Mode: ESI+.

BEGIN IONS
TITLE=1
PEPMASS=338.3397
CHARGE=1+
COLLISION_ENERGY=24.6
100.075 78 C5H10NO+
101.115 13
107.084 36 C8H11+
109.101 100 C8H13+
111.080 39 C7H11O+
111.116 63 C8H15+
114.090 46 C6H12NO+
115.093 20
121.100 48 C9H13+
123.115 25 C9H15+
125.093 16
128.143 13 C8H18N+
135.114 46
137.130 33
142.123 24
149.126 12
151.149 14
161.133 15
163.147 32 C12H19+
177.163 17 C13H21+
181.153 17
191.182 13
195.176 31
198.185 20
219.199 13
280.278 15
321.318 12
338.344 26
END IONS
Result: Tentatively the lipid FA 22:1 amide (C22H43NO, [M+H]+). (p = 0.51). Eluted at 13.6 min.

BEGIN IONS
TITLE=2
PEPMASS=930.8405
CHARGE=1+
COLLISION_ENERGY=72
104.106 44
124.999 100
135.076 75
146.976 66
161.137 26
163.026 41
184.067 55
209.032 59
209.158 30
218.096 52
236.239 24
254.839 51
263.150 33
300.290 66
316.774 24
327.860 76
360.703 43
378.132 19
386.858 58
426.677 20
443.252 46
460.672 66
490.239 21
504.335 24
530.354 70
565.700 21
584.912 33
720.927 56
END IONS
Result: Tentative composition C59H112NO6+. Some main peaks are unassigned, so the spectrum may be mixed. Eluted at 13.6 min.

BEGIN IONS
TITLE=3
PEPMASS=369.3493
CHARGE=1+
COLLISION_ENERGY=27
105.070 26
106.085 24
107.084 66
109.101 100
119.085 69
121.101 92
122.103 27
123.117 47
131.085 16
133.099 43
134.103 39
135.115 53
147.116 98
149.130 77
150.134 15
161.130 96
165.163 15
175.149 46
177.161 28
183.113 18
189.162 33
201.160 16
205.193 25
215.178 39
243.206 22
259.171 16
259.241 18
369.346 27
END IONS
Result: Ion formula C27H45+; adduct and structure open. A better scan would help confirm this. Eluted at 13.6 min.

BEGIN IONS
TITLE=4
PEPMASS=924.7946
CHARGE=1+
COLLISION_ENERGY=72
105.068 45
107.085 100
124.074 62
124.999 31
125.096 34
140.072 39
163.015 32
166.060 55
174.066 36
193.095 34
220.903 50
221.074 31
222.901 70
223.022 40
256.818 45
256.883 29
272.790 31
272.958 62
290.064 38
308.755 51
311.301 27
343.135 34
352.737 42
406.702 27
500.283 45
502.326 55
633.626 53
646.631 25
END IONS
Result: Ion formula C59H106NO6+; adduct and structure open. Some main peaks are unassigned, so the spectrum may be mixed. Eluted at 13.6 min.

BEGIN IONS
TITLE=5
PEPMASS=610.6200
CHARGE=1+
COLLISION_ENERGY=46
104.107 3
149.057 2
167.069 3
174.090 12
175.092 4
195.064 23
197.065 2
207.099 3
237.113 2
266.153 3
281.292 12 C18H37N2+
282.277 100 C18H36NO+
299.299 5
309.326 9 C20H41N2+
310.308 95 C20H40NO+
311.312 3
END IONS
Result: Tentative composition C38H80N3O2+. Another ion of the same compound would help confirm this. (p = 0.89). Eluted at 13.6 min.

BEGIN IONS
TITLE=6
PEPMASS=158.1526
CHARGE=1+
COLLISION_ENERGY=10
102.091 32 C5H12NO+ (loss of C4H8)
103.094 2
105.069 2
116.030 1
116.046 2
116.993 2
129.065 2
131.087 2
143.072 1
143.985 1
156.069 1
158.153 100 C9H20NO+ precursor
END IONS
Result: Likely formula C9H19NO ([M+H]+, ion C9H20NO+). A better scan would help confirm this. (p = 0.92). Eluted at 13.7 min.
Possible structures for C9H19NO [M+H]+ (probability): N-(2-methylpropyl)pentanamide, CCCCC(=O)NCC(C)C 5% | N,N-dibutylformamide, CCCCN(C=O)CCCC 3% | 3-methyl-N-(2-methylpropyl)butanamide, CC(C)CNC(=O)CC(C)C 3% | not listed 89%

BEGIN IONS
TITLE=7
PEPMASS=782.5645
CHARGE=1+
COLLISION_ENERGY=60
100.056 7
111.080 5 C7H11O+
114.090 5 C6H12NO+
121.039 4
123.117 6
124.999 27 C2H6O4P+
138.904 6
139.073 5
145.099 4
146.980 9
184.072 100 C5H15NO4P+
189.040 6
209.093 4 C8H18O4P+
264.265 3
299.132 4
300.809 4
304.745 3
311.257 5 C19H35O3+
385.169 4
408.706 4
417.086 9
425.304 4
431.851 3
490.777 5
653.233 2
768.687 3
780.580 2
END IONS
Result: Likely formula C44H80NO8P ([M+H]+, ion C44H81NO8P+). Likely class: Glycerophospholipids. (p = 0.90). Eluted at 13.7 min.

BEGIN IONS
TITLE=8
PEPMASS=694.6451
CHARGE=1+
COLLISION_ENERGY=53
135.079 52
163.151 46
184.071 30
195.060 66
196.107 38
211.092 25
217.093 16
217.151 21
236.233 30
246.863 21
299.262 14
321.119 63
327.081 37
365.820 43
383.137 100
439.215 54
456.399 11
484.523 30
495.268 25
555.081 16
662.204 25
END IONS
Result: Tentative composition C47H84NO2+. A better scan would help confirm this. Some main peaks are unassigned, so the spectrum may be mixed. Eluted at 13.7 min.

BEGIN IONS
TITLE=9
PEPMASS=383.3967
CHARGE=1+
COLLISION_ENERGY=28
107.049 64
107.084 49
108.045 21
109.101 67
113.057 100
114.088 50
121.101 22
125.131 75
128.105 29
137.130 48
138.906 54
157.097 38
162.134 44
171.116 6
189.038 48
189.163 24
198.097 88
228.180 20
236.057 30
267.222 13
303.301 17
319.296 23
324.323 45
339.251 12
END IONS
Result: Losses from the precursor: C3H9N to 324.323. Small ions: 171.116 C13H15+, 125.131 C9H17+, 121.101 C9H13+, 109.101 C8H13+, 107.049 C7H7O+. Eluted at 13.7 min.

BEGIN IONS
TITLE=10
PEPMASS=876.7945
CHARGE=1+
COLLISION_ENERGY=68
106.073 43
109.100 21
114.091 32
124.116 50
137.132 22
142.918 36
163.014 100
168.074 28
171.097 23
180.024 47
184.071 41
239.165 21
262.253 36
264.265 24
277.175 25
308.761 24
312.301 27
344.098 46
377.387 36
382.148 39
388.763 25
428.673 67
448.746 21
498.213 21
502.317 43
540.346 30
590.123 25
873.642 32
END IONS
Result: Small ions: 137.132 C10H17+, 114.091 C6H12NO+, 109.100 C8H13+. Eluted at 13.8 min.

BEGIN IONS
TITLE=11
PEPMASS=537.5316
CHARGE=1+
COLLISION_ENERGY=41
254.247 4
281.293 9 C18H37N2+
282.277 100 C18H36NO+
283.282 9
END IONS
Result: Tentatively N-[2-(hexadecanoylamino)ethyl]hexadecanamide, CCCCCCCCCCCCCCCC(=O)NCCNC(=O)CCCCCCCCCCCCCCC or a related isomer (C34H68N2O2, [M+H]+). (p = 0.50). Eluted at 13.8 min.
Possible structures for C34H68N2O2 [M+H]+ (probability): N-[2-(hexadecanoylamino)ethyl]hexadecanamide, CCCCCCCCCCCCCCCC(=O)NCCNC(=O)CCCCCCCCCCCCCCC 50% | not listed 50%

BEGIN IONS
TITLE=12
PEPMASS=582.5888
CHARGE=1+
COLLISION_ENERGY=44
232.109 3
281.294 13 C18H37N2+
282.277 100 C18H36NO+
283.278 4
299.305 3
END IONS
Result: Tentative composition C36H76N3O2+. (p = 0.51). Eluted at 13.9 min.
Possible structures for C36H72N2O2 [M+NH4]+ (probability): N-[2-(hexadecanoylamino)ethyl]octadecanamide, CCCCCCCCCCCCCCCCCC(=O)NCCNC(=O)CCCCCCCCCCCCCCC 43% | not listed 57%

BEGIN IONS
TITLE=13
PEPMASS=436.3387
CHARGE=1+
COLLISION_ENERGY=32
113.060 3
139.002 4
148.039 8
148.055 2
149.021 100 C8H5O3+
150.024 22
175.145 5
192.843 4
195.118 4
200.871 3
222.101 6
223.088 3
224.114 3
285.044 3
317.221 4
319.160 3
321.201 2
346.123 4
363.089 6
373.180 2
376.257 7
377.109 2
387.199 3
389.107 2
END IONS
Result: Tentative composition C26H46NO4+. Likely class: Benzene and substituted derivatives. (p = 0.63). Eluted at 13.9 min.

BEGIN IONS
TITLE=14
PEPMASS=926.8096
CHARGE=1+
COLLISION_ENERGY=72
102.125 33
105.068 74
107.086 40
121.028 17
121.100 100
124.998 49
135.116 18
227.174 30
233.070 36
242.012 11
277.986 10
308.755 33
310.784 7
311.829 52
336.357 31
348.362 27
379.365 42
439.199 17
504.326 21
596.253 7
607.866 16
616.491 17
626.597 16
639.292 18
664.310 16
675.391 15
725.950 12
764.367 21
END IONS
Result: Tentative composition C59H108NO6+. A better scan would help confirm this. Some main peaks are unassigned, so the spectrum may be mixed. Eluted at 13.9 min.

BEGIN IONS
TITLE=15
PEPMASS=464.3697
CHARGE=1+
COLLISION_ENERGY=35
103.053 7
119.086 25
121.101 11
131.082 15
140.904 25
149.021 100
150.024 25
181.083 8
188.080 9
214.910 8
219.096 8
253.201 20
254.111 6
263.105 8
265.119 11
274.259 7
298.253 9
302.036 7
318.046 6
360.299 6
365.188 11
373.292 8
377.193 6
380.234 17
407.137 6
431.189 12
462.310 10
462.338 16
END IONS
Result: Tentative composition C28H50NO4+. Eluted at 13.9 min.

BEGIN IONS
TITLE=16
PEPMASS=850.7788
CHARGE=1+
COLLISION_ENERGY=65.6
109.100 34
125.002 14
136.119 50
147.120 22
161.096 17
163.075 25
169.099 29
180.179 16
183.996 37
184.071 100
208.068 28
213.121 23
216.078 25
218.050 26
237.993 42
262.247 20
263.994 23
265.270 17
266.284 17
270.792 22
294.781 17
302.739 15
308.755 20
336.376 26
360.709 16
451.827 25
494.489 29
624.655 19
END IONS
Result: Small ions: 169.099 C13H13+, 109.100 C8H13+. Eluted at 13.9 min.

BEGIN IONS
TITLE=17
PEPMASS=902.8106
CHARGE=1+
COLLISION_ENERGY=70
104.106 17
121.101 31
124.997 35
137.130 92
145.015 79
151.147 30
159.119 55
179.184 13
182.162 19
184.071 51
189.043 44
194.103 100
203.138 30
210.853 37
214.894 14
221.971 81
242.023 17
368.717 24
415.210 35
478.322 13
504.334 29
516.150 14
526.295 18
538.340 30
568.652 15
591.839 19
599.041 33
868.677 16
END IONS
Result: Small ions: 151.147 C11H19+, 121.101 C9H13+, 104.106 C5H14NO+. Eluted at 14.0 min.

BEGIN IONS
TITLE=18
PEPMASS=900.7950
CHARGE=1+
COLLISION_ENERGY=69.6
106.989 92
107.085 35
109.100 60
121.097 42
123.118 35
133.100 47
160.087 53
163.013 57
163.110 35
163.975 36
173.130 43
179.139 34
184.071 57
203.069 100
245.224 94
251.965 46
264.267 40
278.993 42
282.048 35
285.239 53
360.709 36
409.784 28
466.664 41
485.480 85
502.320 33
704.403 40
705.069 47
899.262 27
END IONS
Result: Small ions: 133.100 C10H13+, 109.100 C8H13+, 107.085 C8H11+. Eluted at 14.0 min.

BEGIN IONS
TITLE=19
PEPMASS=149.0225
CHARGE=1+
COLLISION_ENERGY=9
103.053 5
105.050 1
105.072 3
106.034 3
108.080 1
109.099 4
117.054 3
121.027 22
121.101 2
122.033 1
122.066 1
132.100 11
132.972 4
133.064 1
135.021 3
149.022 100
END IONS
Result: Ion formula C8H5O3+; adduct and structure open. Eluted at 14.1 min.

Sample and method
Organism or sample type: Homo sapiens
Acquired on: Agilent 6550 QTOF
Run details: method: RPLC positive mode; material: follicular fluid; sample source: Follicular fluid; fertility status: Control
Project: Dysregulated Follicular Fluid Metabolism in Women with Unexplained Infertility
